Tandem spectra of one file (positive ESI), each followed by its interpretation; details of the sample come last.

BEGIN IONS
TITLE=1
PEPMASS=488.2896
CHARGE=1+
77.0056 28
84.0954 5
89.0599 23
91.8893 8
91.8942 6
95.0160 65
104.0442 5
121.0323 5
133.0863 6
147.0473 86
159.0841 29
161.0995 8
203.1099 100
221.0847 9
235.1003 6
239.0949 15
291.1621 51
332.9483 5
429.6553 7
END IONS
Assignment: Fragments with one fitting formula: 133.0863 C6H13O3+, 89.0599 C4H9O2+. Commonly read as 89.0599 (polyethylene glycol unit), though other structures fit. No confident formula. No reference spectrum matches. Retention 379 s.

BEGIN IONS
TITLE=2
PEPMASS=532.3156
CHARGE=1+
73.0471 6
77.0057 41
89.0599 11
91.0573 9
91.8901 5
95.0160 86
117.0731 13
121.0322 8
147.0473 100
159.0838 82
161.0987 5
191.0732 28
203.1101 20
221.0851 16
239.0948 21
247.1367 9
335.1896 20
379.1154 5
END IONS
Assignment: Fragments with one fitting formula: 89.0599 C4H9O2+. Tentative formulas, best first: C23H50NO10S+, score 0.11. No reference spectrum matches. Retention 377 s.

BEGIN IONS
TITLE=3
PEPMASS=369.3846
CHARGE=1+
58.0654 5 C3H8N+
87.1231 5
91.8922 11
112.9019 5
195.0685 5
324.3262 100 C21H42NO+ (loss of C2H7N)
343.1991 6
362.3125 7
367.8284 7
369.3849 61 C23H49N2O+ (precursor)
END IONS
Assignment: C23H49N2O+; most likely C23H48N2O as [M+H]+. No structure assigned. Confidence 0.82. Retention 371 s.
Chance of each structure for C23H48N2O [M+H]+: 49% Stearamidopropyl dimethylamine, CCCCCCCCCCCCCCCCCC(=O)NCCCN(C)C; 9% N-[3-(dimethylamino)propyl]-16-methylheptadecanamide, CC(C)CCCCCCCCCCCCCCC(=O)NCCCN(C)C; 3% N-[1-(dimethylamino)propan-2-yl]octadecanamide, CCCCCCCCCCCCCCCCCC(=O)NC(C)CN(C)C; 39% other

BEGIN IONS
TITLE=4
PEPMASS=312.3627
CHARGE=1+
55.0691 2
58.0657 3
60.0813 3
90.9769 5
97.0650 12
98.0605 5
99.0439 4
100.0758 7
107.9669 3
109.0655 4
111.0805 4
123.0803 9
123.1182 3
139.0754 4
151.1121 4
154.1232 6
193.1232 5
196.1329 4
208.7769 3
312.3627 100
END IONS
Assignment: Fragments with one fitting formula: 111.0805 C7H11O+, 100.0758 C5H10NO+, 99.0439 C5H7O2+, 98.0605 C5H8NO+, 97.0650 C6H9O+, 60.0813 C3H10N+, 58.0657 C3H8N+. No confident formula. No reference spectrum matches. Retention 613 s.

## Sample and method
Sample origin: Homo sapiens
Mass spectrometer: Q Exactive
Sample metadata: material: skin swab
Data set: Pharm vs Control Skin study
